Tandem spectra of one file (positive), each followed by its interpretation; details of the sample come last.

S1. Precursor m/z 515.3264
strong (>30%): 459.2637 [C27H40O4P+ (C4H8 lost)] 441.2537 [C27H38O3P+ (C4H10O lost)] 403.2015 [C23H32O4P+]
medium (5-30%): 515.3250 [C31H48O4P+ (precursor)] 347.1391 [C19H24O4P+] 385.1909 [C23H30O3P+]
weak (<5%): 270.2777
Ion formula probably C31H48O4P+. Estimated probability 0.57. Observed at 24.4 min.

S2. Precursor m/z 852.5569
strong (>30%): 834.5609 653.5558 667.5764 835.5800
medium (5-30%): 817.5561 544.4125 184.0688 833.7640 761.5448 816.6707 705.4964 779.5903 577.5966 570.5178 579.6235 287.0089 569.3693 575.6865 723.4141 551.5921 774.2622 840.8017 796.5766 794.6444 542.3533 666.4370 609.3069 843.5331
Ion formula probably C43H83NO13P+. This ion alone may not settle the call. Observed at 24.7 min.

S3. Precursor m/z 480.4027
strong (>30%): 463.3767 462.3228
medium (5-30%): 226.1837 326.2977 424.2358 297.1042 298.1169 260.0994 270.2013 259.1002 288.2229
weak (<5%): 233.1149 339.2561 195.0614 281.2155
Ion formula probably C29H54NO4+. Observed at 24.7 min.

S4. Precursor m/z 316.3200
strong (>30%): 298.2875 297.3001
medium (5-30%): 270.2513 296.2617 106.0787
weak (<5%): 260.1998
Ion formula probably C19H42NO2+. Observed at 24.8 min.

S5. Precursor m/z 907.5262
strong (>30%): 647.4824 [C46H63O2+]
medium (5-30%): 282.9310 625.4902
weak (<5%): 665.4900
Likely the lipid PI 40:8 (C49H79O13P, [M+H]+). This scan alone may not settle the call. Estimated probability 0.75. Observed at 24.8 min.

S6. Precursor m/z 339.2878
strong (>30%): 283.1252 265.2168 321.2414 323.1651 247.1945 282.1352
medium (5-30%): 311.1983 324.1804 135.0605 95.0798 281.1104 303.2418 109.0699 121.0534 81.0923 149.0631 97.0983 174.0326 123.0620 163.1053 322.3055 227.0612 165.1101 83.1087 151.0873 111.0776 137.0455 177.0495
Ion formula probably C21H39O3+. This scan alone may not settle the call. Some main peaks are unassigned, so the spectrum may be mixed. Observed at 24.8 min.

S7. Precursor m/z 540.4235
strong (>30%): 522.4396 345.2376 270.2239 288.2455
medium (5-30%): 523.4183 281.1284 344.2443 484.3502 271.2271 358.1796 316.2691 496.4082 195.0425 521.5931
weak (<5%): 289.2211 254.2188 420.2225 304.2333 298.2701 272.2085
Ion formula probably C31H58NO6+. This scan alone may not settle the call. Observed at 24.9 min.

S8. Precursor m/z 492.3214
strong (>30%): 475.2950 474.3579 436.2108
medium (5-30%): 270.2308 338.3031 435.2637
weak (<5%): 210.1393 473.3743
Ion formula probably C28H47NO4P+. Observed at 24.9 min.

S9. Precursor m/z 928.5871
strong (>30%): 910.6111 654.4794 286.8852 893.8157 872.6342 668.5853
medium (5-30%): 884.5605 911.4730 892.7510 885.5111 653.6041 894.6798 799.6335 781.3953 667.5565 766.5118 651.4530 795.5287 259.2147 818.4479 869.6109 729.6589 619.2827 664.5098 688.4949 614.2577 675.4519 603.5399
Ion formula probably C49H87NO13P+. This ion alone may not settle the call. Observed at 25.0 min.

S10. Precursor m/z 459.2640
strong (>30%): 347.1392 [C19H24O4P+] 403.2015 [C23H32O4P+ (C4H8 lost)] 291.0770 [C15H16O4P+]
medium (5-30%): 197.0353 [C9H10O3P+]
weak (<5%): 171.1373 385.3059
Ion formula probably C27H40O4P+. Estimated probability 0.54. Observed at 25.1 min.

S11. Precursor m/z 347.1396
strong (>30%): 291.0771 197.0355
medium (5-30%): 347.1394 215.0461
Losses from the precursor: C4H8 to 291.0771. Candidate ion formulas, none certain: C19H24O4P+ 0.61; C20H24ClO3+ 0.20. If right, neutral C19H23O4P, [M+H]+. Assuming C19H24O4P+: fragment formulas: 291.0771 C15H16O4P+, 215.0461 C9H12O4P+, 197.0355 C9H10O3P+. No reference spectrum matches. Observed at 25.2 min.

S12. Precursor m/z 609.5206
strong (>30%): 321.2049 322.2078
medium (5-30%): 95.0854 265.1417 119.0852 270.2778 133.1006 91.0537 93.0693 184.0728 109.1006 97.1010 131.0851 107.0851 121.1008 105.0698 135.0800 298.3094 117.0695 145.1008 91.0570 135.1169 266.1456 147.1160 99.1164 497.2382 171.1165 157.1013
Low-mass fragments fit 171.1165 C13H15+, 147.1160 C11H15+, 145.1008 C11H13+, 135.1169 C10H15+, 135.0800 C9H11O+, 133.1006 C10H13+, 131.0851 C10H11+, 121.1008 C9H13+, 119.0852 C9H11+, 117.0695 C9H9+, 109.1006 C8H13+, 107.0851 C8H11+, 105.0698 C8H9+, 99.1164 C7H15+, 97.1010 C7H13+, 95.0854 C7H11+, 93.0693 C7H9+, 91.0537 C7H7+. Commonly read as 91.0537 (benzyl or tropylium), though other structures fit. No confident formula. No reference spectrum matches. Observed at 25.3 min.

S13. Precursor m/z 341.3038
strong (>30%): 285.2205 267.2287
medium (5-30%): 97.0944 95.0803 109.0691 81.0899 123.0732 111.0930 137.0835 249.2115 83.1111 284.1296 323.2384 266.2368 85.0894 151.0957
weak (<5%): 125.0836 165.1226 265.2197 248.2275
Ion formula probably C21H41O3+. This scan alone may not settle the call. Some main peaks are unassigned, so the spectrum may be mixed. Observed at 25.4 min.

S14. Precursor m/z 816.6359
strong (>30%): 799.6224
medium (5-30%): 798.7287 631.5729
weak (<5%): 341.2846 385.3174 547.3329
The ion is C42H90NO13+. This scan alone may not settle the call. Some main peaks are unassigned, so the spectrum may be mixed. Observed at 25.5 min.

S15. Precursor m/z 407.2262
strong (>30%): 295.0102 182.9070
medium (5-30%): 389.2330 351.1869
Ion formula probably C20H39O4S2+. This scan alone may not settle the call. Some main peaks are unassigned, so the spectrum may be mixed. Observed at 25.6 min.

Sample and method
Source: Homo sapiens
Instrument: LTQ Orbitrap Velos
Preparation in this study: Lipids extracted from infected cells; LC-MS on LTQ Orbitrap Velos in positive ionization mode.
Dose: MOI 5
Material: cells
Time: 12 h post-infection
Strain: 2B4
Treatment: mock infection
Method: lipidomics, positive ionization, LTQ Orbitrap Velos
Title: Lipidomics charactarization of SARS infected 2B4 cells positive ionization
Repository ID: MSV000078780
